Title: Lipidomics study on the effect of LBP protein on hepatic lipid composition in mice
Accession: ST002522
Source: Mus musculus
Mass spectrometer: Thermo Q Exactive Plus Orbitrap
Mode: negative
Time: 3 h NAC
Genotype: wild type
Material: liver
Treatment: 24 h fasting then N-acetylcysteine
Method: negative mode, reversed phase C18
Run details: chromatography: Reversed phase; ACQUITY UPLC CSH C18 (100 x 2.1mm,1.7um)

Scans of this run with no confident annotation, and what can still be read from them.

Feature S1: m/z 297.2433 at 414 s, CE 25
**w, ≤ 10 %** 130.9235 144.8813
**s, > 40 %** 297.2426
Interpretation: Ion formula probably C18H33O3-. A better scan would help confirm this.

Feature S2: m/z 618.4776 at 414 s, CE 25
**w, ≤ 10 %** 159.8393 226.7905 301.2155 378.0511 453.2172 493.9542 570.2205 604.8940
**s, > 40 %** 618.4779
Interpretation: Ion formula probably C34H68NO6S-. A better scan would help confirm this.

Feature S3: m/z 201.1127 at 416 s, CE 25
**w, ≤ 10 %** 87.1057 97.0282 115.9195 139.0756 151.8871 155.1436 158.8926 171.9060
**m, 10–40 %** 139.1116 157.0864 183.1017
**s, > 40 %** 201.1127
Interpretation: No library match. No formula scored well. Precursor loses H2O to 183.1017.

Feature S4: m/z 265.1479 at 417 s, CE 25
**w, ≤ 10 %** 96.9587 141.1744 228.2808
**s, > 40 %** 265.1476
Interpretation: Ion formula probably C12H25O4S-.

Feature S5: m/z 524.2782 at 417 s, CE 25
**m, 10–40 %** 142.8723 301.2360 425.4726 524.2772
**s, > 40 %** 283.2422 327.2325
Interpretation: Likely the lipid LPE 22:6 (C27H44NO7P, [M-H]-).
Peak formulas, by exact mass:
- 283.2422 C21H31-
- 327.2325 C22H31O2-
- 524.2772 C27H43NO7P- precursor

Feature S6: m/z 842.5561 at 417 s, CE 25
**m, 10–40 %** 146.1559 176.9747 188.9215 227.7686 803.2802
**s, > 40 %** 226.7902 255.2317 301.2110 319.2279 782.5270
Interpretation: Ion formula probably C45H81NO11P-.

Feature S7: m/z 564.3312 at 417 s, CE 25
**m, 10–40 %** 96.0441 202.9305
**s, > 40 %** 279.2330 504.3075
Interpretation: Likely the lipid LPC 18:2 (C26H50NO7P, [M+HCOO]-).
Peak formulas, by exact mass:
- 279.2330 C18H31O2-

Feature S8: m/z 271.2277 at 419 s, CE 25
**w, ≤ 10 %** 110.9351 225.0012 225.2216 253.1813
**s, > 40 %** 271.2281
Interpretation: Ion formula probably C16H31O3-.

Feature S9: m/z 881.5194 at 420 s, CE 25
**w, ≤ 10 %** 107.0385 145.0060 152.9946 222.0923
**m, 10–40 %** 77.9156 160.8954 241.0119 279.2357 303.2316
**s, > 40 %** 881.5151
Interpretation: Ion formula probably C47H78O13P-.

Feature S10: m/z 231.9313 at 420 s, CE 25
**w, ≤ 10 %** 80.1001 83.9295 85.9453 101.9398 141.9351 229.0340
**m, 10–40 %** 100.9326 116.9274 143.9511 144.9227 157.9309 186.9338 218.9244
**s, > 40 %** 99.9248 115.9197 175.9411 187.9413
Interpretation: Reads as inorganic or metal-containing ion.

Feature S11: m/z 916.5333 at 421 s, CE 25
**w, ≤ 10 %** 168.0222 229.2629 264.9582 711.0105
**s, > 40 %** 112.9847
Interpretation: Ion formula probably C48H80NNaO12P-. Another ion of the same compound would help confirm this.
Peak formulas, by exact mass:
- 112.9847 C2H2NaO4-
- 264.9582 CH7NaO12P-

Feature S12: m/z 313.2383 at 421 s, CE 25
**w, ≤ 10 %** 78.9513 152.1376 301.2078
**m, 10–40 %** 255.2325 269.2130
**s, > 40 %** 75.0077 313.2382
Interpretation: Ion C18H33O4-, likely [M-H]- of C18H34O4; structure open.

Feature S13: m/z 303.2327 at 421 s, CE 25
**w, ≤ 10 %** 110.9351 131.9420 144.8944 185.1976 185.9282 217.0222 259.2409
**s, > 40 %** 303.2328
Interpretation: The ion is C20H31O2-. A better scan would help confirm this.

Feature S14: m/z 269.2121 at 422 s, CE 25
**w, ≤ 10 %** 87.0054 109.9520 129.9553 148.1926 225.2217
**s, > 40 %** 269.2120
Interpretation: The ion is C16H29O3-. A better scan would help confirm this.

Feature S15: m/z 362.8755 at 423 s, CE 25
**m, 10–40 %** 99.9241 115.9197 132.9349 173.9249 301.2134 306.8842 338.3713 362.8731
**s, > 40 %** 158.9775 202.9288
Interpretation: Reads as inorganic or metal-containing ion.

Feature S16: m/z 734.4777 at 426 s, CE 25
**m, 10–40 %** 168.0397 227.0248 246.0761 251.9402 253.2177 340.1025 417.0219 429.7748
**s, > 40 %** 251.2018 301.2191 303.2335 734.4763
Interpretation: Ion C41H69NO8P-, likely [M-H]- of C41H70NO8P; structure open.
Peak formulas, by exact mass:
- 246.0761 C13H12NO4-
- 251.2018 C16H27O2-
- 253.2177 C16H29O2-
- 303.2335 C20H31O2-
- 734.4763 C41H69NO8P- precursor

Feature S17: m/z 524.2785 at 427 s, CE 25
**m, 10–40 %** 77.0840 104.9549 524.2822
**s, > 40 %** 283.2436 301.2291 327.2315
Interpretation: Ion formula probably C27H43NO7P-.

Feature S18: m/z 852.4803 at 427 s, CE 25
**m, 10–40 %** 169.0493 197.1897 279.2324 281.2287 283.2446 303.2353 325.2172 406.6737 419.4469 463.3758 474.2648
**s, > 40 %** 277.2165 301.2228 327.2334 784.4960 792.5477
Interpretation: Ion formula probably C46H72NNaO10P-. Another ion of the same compound would help confirm this.

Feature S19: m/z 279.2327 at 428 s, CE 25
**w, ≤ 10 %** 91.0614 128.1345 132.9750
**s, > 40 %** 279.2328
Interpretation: The ion is C18H31O2-. Possibly formed in the source.

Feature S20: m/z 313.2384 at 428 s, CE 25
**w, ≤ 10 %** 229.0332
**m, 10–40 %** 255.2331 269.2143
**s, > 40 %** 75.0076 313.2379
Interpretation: Ion C18H33O4-, likely [M-H]- of C18H34O4; structure open.

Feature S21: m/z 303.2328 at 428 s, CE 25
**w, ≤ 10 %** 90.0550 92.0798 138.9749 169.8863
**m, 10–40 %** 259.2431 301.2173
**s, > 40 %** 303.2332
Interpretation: Ion formula probably C20H31O2-. Possibly formed in the source.

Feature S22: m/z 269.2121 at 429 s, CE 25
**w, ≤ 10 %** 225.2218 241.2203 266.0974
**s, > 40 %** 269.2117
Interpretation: Ion formula probably C16H29O3-.

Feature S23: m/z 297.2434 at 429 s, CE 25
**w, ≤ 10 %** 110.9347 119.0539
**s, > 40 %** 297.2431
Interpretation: Ion formula probably C18H33O3-. A better scan would help confirm this.

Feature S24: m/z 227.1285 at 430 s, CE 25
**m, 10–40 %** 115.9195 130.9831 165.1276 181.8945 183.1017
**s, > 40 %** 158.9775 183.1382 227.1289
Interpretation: A weak lead: FA 12:2;O2, C12H20O4, [M-H]-. The spectrum may be mixed.

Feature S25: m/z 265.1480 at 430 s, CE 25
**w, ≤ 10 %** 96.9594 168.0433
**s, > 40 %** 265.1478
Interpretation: Reads as inorganic or metal-containing ion. A better scan would help confirm this.
